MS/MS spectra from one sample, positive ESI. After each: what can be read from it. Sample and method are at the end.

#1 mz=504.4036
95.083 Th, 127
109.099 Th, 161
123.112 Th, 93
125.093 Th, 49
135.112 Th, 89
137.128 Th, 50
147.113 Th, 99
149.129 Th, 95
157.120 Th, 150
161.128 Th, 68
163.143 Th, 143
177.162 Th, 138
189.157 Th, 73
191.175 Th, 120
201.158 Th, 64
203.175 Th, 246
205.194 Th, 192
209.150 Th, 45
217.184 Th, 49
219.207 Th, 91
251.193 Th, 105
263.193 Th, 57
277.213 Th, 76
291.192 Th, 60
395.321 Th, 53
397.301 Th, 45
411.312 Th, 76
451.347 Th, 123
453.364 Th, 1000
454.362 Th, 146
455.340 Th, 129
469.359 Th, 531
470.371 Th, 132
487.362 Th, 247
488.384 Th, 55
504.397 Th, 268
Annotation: The ion is C31H54NO4+. Eluted at 14.9 min.

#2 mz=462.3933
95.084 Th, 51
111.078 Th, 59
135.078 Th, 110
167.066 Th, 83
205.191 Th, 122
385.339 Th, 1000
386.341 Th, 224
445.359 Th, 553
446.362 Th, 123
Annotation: The ion is C29H52NO3+. This scan alone may not settle the call. Much of the strong signal is not assigned to this ion. Eluted at 14.8 min.

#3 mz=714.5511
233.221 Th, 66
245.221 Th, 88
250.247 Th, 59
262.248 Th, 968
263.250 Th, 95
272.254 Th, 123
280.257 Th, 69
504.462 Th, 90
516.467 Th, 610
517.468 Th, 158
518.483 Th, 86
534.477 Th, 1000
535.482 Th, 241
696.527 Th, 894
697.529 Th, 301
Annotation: The ion is C40H76NO9+. Eluted at 14.8 min.

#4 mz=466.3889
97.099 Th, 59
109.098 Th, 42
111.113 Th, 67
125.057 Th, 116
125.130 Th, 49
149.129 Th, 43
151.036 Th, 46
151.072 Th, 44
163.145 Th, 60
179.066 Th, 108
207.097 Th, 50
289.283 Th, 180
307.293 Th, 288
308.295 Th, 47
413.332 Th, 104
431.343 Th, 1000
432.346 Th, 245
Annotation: Best ion formula, uncertain: C28H52NO4+. This scan alone may not settle the call. Eluted at 15.0 min.

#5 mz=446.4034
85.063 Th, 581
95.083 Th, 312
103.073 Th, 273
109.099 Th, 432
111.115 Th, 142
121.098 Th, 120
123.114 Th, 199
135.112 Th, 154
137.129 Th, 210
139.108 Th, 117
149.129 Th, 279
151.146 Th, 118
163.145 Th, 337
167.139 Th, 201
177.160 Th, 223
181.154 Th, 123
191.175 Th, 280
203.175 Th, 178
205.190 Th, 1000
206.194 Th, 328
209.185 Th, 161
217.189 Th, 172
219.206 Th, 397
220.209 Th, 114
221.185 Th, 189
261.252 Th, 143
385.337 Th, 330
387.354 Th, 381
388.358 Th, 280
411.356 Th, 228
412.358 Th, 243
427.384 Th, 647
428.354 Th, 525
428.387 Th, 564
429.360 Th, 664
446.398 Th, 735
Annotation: Best ion formula, uncertain: C29H52NO2+. This scan alone may not settle the call. Much of the strong signal is not assigned to this ion. Eluted at 14.8 min.

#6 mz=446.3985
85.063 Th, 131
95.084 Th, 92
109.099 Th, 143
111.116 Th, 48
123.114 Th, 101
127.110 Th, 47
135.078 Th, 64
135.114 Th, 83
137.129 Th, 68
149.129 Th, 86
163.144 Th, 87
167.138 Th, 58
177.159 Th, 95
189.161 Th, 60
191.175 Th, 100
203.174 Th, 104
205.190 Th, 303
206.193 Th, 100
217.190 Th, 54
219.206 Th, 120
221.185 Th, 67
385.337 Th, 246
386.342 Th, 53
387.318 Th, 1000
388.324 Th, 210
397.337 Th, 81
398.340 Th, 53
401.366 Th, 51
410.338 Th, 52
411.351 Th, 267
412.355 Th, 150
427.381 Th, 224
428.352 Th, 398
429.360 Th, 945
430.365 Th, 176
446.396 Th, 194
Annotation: The ion is C29H52NO2+. This scan alone may not settle the call. Eluted at 14.8 min.

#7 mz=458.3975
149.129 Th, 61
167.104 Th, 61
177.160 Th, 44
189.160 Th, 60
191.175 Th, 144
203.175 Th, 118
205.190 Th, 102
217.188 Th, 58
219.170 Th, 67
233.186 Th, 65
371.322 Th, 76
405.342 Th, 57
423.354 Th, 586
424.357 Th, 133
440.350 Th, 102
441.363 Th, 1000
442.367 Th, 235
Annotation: C30H52NO2+; most likely C30H48O2 as [M+NH4]+. No structure assigned. Eluted at 15.0 min.

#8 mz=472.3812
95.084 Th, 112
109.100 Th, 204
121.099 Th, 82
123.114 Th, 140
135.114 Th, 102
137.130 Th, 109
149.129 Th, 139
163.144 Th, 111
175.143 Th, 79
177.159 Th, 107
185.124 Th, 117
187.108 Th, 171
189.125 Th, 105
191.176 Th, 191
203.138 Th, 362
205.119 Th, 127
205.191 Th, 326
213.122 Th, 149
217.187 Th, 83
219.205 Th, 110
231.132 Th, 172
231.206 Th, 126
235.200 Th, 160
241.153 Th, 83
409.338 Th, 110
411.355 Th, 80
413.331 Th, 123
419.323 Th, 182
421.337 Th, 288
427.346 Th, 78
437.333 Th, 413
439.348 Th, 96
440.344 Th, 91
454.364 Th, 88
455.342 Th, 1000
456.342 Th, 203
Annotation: Fragment formulas: 454.364 C30H48NO2+, 189.125 C13H17O+, 109.100 C8H13+, 95.084 C7H11+. Best ion formula, uncertain: C30H50NO3+. Eluted at 14.9 min.

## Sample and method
Sample origin: Euphorbia platyclada
MS platform: Maxis II q-TOF
Preparation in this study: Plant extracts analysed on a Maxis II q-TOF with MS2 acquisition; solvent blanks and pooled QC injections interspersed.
Project: Various plant parts
